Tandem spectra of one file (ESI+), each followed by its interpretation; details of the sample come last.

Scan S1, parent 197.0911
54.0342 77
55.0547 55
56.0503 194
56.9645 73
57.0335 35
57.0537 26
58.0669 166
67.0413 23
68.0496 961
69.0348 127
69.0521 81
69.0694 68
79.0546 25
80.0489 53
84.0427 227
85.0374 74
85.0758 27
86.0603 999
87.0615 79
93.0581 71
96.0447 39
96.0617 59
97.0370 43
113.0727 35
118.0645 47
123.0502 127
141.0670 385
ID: Likely formula C9H12N2O3 ([M+H]+, ion C9H13N2O3+). RT 0.7 min.
Chance of each structure for C9H12N2O3 [M+H]+: C=CCN1C(=O)N2CCCC2(O)C1=O (0.04); C=CCN1C(=O)C2CC(O)CN2C1=O (in silico) (0.03); C=CC1NC(=O)C2CC(O)CN2C1=O (in silico) (0.03); O=C1C2CC(O)CN2C(=O)N1C1CC1 (in silico) (0.03); something else (0.87)
Fragment ions: m/z 141.0670 C6H9N2O2+ (loss of C3H4O); m/z 118.0645 C8H8N+ (loss of CH5NO3); m/z 86.0603 C4H8NO+; m/z 84.0427 C4H6NO+; m/z 80.0489 C5H6N+; m/z 69.0694 C5H9+; m/z 69.0348 C4H5O+; m/z 68.0496 C4H6N+; m/z 56.0503 C3H6N+; m/z 55.0547 C4H7+; m/z 54.0342 C3H4N+

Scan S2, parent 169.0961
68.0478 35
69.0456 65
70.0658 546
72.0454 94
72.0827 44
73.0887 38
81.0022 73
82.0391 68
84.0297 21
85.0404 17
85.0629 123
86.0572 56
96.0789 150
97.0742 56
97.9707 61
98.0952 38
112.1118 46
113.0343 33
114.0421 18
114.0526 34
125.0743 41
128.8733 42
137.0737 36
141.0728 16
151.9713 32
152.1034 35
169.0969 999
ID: Likely formula C8H12N2O2 ([M+H]+, ion C8H13N2O2+). RT 0.7 min.
Chance of each structure for C8H12N2O2 [M+H]+: Cyclo(-Ala-Pro), CC1N=C(O)C2CCCN2C1=O (0.11); something else (0.89)
Fragment ions: m/z 169.0969 C8H13N2O2+ (precursor); m/z 113.0343 C4H5N2O2+ (loss of C4H8); m/z 98.0952 C6H12N+ (loss of C2HNO2); m/z 97.0742 C5H9N2+ (loss of C3H4O2); m/z 96.0789 C6H10N+ (loss of C2H3NO2); m/z 85.0629 C5H9O+ (loss of C3H4N2O); m/z 72.0454 C3H6NO+ (loss of C5H7NO); m/z 70.0658 C4H8N+ (loss of C4H5NO2); m/z 69.0456 C3H5N2+; m/z 68.0478 C4H6N+

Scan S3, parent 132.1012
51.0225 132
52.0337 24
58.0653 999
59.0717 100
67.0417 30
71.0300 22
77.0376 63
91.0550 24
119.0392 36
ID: Likely formula C6H13NO2 ([M+H]+, ion C6H14NO2+). RT 0.7 min.
Chance of each structure: Alanine betaine, CC(C(=O)[O-])[N+](C)(C)C as [M+H]+ (0.29); (2-methoxy-2-oxoethyl)-trimethylazanium, COC(=O)C[N+](C)(C)C as [M]+ (0.07); Beta-alanine betaine, C[N+](C)(C)CCC(=O)[O-] as [M+H]+ (0.04); (3-hydroxy-2-oxopropyl)-trimethylazanium, C[N+](C)(C)CC(=O)CO as [M]+ (0.04); something else (0.56)
Fragment ions: m/z 58.0653 C3H8N+ (loss of C3H6O2); m/z 51.0225 C4H3+ (loss of C2H11NO2)

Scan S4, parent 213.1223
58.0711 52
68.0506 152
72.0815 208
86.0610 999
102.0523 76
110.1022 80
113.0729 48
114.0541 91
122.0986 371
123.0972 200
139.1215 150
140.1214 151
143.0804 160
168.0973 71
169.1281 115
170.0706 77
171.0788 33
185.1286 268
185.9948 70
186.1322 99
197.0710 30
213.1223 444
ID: Likely formula C10H16N2O3 ([M+H]+, ion C10H17N2O3+). Class: Carboxylic acids and derivatives. This scan alone may not settle the call. RT 0.7 min.
Fragment ions: m/z 213.1223 C10H17N2O3+ (precursor); m/z 185.1286 C9H17N2O2+ (loss of CO); m/z 143.0804 C6H11N2O2+ (loss of C4H6O); m/z 139.1215 C8H15N2+ (loss of C2H2O3); m/z 114.0541 C5H8NO2+ (loss of C5H9NO); m/z 86.0610 C4H8NO+; m/z 72.0815 C4H10N+; m/z 68.0506 C4H6N+

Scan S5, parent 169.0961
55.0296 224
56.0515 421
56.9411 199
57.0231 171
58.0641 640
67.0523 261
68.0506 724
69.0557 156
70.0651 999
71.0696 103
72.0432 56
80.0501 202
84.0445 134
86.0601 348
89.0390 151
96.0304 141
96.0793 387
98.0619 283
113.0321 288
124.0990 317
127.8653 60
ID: Likely formula C8H12N2O2 ([M+H]+, ion C8H13N2O2+). RT 0.7 min.
Chance of each structure for C8H12N2O2 [M+H]+: O=C1NCC2(CN3CCC2C3)O1 (0.12); Cyclo(-Ala-Pro), CC1N=C(O)C2CCCN2C1=O (0.12); CCN1C(=O)CN2C(=O)CCC12 (0.07); something else (0.69)
Fragment ions: m/z 96.0793 C6H10N+ (loss of C2H3NO2); m/z 89.0390 C7H5+ (loss of CH8N2O2); m/z 86.0601 C4H8NO+ (loss of C4H5NO); m/z 84.0445 C4H6NO+ (loss of C4H7NO); m/z 80.0501 C5H6N+ (loss of C3H7NO2); m/z 72.0432 C3H6NO+ (loss of C5H7NO); m/z 70.0651 C4H8N+ (loss of C4H5NO2); m/z 68.0506 C4H6N+; m/z 58.0641 C3H8N+; m/z 55.0296 C2H3N2+

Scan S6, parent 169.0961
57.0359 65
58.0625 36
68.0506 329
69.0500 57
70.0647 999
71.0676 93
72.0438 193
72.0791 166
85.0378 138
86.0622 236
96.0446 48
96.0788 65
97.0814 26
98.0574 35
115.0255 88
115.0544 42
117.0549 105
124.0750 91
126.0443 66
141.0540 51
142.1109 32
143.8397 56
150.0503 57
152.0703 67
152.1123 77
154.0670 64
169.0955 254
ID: Likely formula C8H12N2O2 ([M+H]+, ion C8H13N2O2+). RT 0.7 min.
Chance of each structure: Cyclo(-Ala-Pro), CC1N=C(O)C2CCCN2C1=O as [M+H]+ (0.21); Alanyl-proline, CC(N)C(=O)N1CCCC1C(=O)O as [M+H-H2O]+ (0.04); something else (0.75)
Fragment ions: m/z 169.0955 C8H13N2O2+ (precursor); m/z 152.0703 C8H10NO2+ (loss of NH3); m/z 124.0750 C7H10NO+ (loss of CH3NO); m/z 96.0446 C5H6NO+ (loss of C3H7NO); m/z 85.0378 C3H5N2O+ (loss of C5H8O); m/z 72.0791 C4H10N+ (loss of C4H3NO2); m/z 72.0438 C3H6NO+ (loss of C5H7NO); m/z 70.0647 C4H8N+ (loss of C4H5NO2); m/z 68.0506 C4H6N+

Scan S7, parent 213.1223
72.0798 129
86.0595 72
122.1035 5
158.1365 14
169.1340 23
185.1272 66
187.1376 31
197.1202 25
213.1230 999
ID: Likely formula C10H16N2O3 ([M+H]+, ion C10H17N2O3+). RT 0.7 min.
Chance of each structure for C10H16N2O3 [M+H]+: CC(C)C1NC(=O)C2CC(O)CN2C1=O (0.34); CC(C)C1NC(=O)C2C(O)CCN2C1=O (0.10); CC(C)C1N=C(O)C2CCC(O)N2C1=O (in silico) (0.08); something else (0.48)
Fragment ions: m/z 213.1230 C10H17N2O3+ (precursor); m/z 185.1272 C9H17N2O2+ (loss of CO); m/z 169.1340 C9H17N2O+ (loss of CO2); m/z 86.0595 C4H8NO+; m/z 72.0798 C4H10N+

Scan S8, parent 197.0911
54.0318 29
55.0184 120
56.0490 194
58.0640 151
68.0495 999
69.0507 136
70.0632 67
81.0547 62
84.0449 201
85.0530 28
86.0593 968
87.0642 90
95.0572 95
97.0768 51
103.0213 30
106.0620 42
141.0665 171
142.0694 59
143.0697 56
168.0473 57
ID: Likely formula C9H12N2O3 ([M+H]+, ion C9H13N2O3+). RT 0.7 min.
Chance of each structure for C9H12N2O3 [M+H]+: C=CCN1C(=O)N2CCCC2(O)C1=O (0.04); C=CCN1C(=O)C2CC(O)CN2C1=O (in silico) (0.03); C=CC1NC(=O)C2CC(O)CN2C1=O (in silico) (0.03); O=C1C2CC(O)CN2C(=O)N1C1CC1 (in silico) (0.03); something else (0.87)
Fragment ions: m/z 141.0665 C6H9N2O2+ (loss of C3H4O); m/z 97.0768 C5H9N2+; m/z 86.0593 C4H8NO+; m/z 84.0449 C4H6NO+; m/z 68.0495 C4H6N+; m/z 58.0640 C3H8N+; m/z 56.0490 C3H6N+; m/z 55.0184 C3H3O+

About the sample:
Source: Antarctic bacteria
Acquired on: Agilent QTOF
Preparation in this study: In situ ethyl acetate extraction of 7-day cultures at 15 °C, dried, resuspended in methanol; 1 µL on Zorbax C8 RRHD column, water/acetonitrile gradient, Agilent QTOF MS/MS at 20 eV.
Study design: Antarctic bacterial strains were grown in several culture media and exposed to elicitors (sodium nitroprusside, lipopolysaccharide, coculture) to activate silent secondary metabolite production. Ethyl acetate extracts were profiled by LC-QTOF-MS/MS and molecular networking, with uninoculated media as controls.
This injection: medium: CGA; treatment: sodium nitroprusside (SNP)
Project: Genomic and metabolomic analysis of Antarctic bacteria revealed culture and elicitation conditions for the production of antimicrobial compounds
